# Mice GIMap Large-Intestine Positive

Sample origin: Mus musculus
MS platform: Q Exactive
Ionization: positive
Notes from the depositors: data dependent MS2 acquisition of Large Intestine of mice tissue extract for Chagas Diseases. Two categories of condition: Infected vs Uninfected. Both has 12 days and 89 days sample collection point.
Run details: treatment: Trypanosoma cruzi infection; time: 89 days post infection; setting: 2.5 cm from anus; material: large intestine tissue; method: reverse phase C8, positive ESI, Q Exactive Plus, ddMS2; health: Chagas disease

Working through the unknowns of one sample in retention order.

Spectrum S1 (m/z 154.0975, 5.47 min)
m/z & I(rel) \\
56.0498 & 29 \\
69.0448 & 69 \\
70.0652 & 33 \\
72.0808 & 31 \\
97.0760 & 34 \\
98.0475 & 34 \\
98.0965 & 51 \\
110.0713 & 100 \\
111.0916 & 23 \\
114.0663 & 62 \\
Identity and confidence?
Best ion formula, uncertain: C7H12N3O+. (p = 0.69).
Peaks: 56.0498 = C3H6N+ (C4H6N2O lost); 69.0448 = C3H5N2+ (C4H7NO lost); 70.0652 = C4H8N+ (C3H4N2O lost); 72.0808 = C4H10N+ (C3H2N2O lost); 97.0760 = C5H9N2+ (C2H3NO lost); 98.0965 = C6H12N+ (CN2O lost); 110.0713 = C5H8N3+ (C2H4O lost); 111.0916 = C6H11N2+ (HNCO lost); 114.0663 = C4H8N3O+ (C3H4 lost)

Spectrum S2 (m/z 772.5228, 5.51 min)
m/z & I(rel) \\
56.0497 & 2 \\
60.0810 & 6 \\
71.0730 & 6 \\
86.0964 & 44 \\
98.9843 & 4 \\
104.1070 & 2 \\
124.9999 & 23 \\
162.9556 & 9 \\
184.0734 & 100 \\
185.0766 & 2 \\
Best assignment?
Fragments with one fitting formula: 86.0964 C5H12N+, 60.0810 C3H10N+.

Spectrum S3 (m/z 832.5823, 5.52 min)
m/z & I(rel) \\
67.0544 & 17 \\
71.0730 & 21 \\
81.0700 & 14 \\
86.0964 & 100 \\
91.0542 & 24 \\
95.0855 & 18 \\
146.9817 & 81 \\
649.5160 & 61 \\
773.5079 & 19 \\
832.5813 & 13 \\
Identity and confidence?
Ion C46H84NNaO8P+, likely [M+Na]+ of C46H84NO8P; structure open. (p = 0.84).
Peaks: 67.0544 = C5H7+; 81.0700 = C6H9+; 86.0964 = C5H12N+; 91.0542 = C7H7+; 95.0855 = C7H11+; 146.9817 = C2H5NaO4P+; 773.5079 = C43H75NaO8P+ (C3H9N lost); 832.5813 = C46H84NNaO8P+ (precursor)

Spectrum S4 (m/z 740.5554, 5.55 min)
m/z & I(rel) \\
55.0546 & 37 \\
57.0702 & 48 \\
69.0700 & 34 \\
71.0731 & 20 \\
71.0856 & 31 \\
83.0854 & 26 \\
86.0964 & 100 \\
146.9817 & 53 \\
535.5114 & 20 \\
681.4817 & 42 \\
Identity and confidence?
Probably PC O-32:1, C40H80NO7P, as [M+Na]+. (p = 0.88).
Peaks: 55.0546 = C4H7+; 57.0702 = C4H9+; 69.0700 = C5H9+; 71.0856 = C5H11+; 83.0854 = C6H11+; 86.0964 = C5H12N+; 146.9817 = C2H5NaO4P+; 535.5114 = C38H65N+•; 681.4817 = C37H71NaO7P+ (C3H9N lost)

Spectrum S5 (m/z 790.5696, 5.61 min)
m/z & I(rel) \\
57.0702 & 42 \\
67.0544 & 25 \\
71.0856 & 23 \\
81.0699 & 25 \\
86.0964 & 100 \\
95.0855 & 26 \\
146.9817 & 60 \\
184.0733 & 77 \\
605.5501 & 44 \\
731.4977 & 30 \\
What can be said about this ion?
Probably PC O-36:4, C44H82NO7P, as [M+Na]+. This ion alone may not settle the call. (p = 0.80).
Peaks: 57.0702 = C4H9+; 67.0544 = C5H7+; 71.0856 = C5H11+; 81.0699 = C6H9+; 86.0964 = C5H12N+; 95.0855 = C7H11+; 146.9817 = C2H5NaO4P+; 731.4977 = C41H73NaO7P+ (C3H9N lost)

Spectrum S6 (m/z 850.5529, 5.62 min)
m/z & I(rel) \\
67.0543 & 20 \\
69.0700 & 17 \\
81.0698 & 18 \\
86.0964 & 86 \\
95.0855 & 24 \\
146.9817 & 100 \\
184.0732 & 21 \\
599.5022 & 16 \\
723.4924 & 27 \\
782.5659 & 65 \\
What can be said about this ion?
Fragments with one fitting formula: 95.0855 C7H11+, 86.0964 C5H12N+, 81.0698 C6H9+, 69.0700 C5H9+, 67.0543 C5H7+.

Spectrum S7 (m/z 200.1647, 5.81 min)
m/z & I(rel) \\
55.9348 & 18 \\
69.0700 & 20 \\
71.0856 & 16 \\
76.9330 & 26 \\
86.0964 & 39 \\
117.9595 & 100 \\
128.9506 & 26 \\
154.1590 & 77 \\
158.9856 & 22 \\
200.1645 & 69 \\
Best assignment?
Composition C11H22NO2+; not identified further. A better scan would help confirm this.

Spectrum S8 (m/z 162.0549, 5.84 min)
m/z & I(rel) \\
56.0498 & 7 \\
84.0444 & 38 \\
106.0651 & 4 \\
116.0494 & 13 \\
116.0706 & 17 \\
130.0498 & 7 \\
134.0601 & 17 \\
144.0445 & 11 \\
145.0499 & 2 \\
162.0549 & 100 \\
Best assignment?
Ion C9H8NO2+, likely [M+H]+ of C9H7NO2; structure open.

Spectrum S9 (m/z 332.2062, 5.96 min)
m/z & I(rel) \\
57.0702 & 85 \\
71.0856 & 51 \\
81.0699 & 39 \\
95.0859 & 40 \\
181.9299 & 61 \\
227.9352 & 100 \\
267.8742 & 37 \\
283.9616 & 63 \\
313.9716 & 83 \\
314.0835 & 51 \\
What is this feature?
Fragments with one fitting formula: 95.0859 C7H11+, 81.0699 C6H9+, 71.0856 C5H11+, 57.0702 C4H9+.

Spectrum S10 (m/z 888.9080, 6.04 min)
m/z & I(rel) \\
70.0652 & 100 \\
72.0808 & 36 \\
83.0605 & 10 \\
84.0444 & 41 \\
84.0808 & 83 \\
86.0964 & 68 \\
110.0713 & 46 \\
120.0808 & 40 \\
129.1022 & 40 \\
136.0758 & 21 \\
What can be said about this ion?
Fragments with one fitting formula: 136.0758 C8H10NO+, 129.1022 C6H13N2O+, 120.0808 C8H10N+, 110.0713 C5H8N3+, 86.0964 C5H12N+, 84.0808 C5H10N+, 84.0444 C4H6NO+, 83.0605 C4H7N2+, 72.0808 C4H10N+, 70.0652 C4H8N+.

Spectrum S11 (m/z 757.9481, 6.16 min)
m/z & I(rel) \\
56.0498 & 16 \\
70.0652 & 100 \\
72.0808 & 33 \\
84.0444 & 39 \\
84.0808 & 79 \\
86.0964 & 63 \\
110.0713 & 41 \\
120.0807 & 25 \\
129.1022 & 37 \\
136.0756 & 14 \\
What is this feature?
Fragments with one fitting formula: 136.0756 C8H10NO+, 129.1022 C6H13N2O+, 120.0807 C8H10N+, 110.0713 C5H8N3+, 86.0964 C5H12N+, 84.0808 C5H10N+, 84.0444 C4H6NO+, 72.0808 C4H10N+, 70.0652 C4H8N+, 56.0498 C3H6N+.

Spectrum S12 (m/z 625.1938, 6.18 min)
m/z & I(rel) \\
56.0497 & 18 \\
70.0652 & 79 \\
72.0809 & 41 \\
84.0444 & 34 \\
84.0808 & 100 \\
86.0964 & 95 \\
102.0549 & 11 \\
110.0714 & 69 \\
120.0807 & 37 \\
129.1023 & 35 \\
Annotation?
Fragments with one fitting formula: 129.1023 C6H13N2O+, 120.0807 C8H10N+, 110.0714 C5H8N3+, 102.0549 C4H8NO2+, 86.0964 C5H12N+, 84.0808 C5H10N+, 84.0444 C4H6NO+, 72.0809 C4H10N+, 70.0652 C4H8N+, 56.0497 C3H6N+.

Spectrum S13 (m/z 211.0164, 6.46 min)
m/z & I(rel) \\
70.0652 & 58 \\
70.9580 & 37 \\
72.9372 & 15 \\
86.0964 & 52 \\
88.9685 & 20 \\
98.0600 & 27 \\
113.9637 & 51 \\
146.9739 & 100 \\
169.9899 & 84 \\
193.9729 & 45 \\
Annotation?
Probably not a sample metabolite as such: iron adduct ion, FeC7H11N2O2+. (p = 0.95)

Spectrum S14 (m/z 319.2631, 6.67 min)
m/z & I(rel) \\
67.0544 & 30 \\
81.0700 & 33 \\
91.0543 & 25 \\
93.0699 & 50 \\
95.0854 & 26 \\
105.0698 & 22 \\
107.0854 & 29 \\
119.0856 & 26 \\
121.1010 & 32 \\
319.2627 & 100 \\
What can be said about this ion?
Tentatively the lipid FA 20:3;O methyl ester (C21H36O3, [M+H-H2O]+). (p = 0.73).
Peaks: 67.0544 = C5H7+; 81.0700 = C6H9+; 91.0543 = C7H7+; 93.0699 = C7H9+; 95.0854 = C7H11+; 105.0698 = C8H9+; 107.0854 = C8H11+; 119.0856 = C9H11+; 121.1010 = C9H13+; 319.2627 = C21H35O2+ (precursor)

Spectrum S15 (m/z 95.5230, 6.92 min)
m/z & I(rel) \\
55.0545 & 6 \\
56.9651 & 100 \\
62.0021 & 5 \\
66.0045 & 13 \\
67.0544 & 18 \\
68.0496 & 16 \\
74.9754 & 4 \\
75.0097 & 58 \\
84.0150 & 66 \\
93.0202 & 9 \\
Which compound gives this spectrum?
No confident match or formula.

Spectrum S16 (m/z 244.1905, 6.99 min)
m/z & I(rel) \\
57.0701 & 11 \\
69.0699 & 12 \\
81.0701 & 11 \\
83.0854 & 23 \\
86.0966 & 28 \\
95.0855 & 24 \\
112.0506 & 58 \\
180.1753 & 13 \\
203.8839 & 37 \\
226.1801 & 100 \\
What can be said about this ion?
Ion C13H26NO3+, likely [M+H]+ of C13H25NO3; structure open. (p = 0.79).
Peaks: 57.0701 = C4H9+; 69.0699 = C5H9+; 81.0701 = C6H9+; 83.0854 = C6H11+; 86.0966 = C5H12N+; 95.0855 = C7H11+; 180.1753 = C12H22N+ (CH2O2 + H2O lost); 226.1801 = C13H24NO2+ (H2O lost)

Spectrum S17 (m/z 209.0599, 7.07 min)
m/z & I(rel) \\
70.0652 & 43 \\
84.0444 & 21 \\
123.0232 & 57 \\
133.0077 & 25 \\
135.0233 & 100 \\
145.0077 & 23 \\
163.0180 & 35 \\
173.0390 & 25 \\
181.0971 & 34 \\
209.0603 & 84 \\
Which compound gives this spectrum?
Mass differences fit 2 H2O to 173.0390, C2H6O to 163.0180. Fragments with one fitting formula: 84.0444 C4H6NO+, 70.0652 C4H8N+.

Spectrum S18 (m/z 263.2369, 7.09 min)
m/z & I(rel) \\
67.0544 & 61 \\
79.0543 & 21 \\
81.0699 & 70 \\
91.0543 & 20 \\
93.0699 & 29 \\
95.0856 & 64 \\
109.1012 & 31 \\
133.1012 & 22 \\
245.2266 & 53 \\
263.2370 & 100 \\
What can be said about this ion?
Composition C18H31O+; not identified further. (p = 1.00).
Peaks: 67.0544 = C5H7+; 79.0543 = C6H7+; 81.0699 = C6H9+; 91.0543 = C7H7+; 93.0699 = C7H9+; 95.0856 = C7H11+; 109.1012 = C8H13+; 133.1012 = C10H13+; 245.2266 = C18H29+ (H2O lost); 263.2370 = C18H31O+ (precursor)

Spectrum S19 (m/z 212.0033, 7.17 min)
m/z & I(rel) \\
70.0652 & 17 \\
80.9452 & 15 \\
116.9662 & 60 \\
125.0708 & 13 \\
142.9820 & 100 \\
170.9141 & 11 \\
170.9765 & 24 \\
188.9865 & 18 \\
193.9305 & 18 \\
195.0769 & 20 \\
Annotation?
Not annotated.

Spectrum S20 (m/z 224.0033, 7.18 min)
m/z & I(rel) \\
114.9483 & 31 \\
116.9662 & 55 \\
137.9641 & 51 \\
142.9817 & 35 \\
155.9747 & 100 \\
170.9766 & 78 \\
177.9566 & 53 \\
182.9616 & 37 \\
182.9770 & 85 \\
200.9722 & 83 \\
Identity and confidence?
Likely inorganic or metal-containing ion. (p = 0.80)

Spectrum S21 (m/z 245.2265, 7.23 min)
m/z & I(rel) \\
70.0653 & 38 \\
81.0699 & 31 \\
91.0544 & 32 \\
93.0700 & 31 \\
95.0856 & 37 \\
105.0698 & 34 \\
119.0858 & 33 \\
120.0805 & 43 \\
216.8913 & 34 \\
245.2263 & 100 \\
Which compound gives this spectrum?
Fragments with one fitting formula: 119.0858 C9H11+, 105.0698 C8H9+, 95.0856 C7H11+, 93.0700 C7H9+, 91.0544 C7H7+, 81.0699 C6H9+.

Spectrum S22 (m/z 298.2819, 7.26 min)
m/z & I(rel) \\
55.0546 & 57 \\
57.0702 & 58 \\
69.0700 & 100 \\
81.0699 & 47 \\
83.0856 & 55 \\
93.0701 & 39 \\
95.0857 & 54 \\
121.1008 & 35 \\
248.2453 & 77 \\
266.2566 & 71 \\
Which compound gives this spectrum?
Tentatively the lipid FA 18:1 methyl ester (C19H36O2, [M+H]+). What was isolated is the M+1 isotope of that ion. (p = 0.60)

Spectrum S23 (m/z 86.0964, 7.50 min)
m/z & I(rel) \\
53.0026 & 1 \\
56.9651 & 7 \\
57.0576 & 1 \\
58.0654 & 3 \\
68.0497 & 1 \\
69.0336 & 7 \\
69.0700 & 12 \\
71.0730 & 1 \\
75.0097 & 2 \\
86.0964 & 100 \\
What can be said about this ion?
Ion C5H12N+, likely [M+H]+ of C5H11N; structure open.
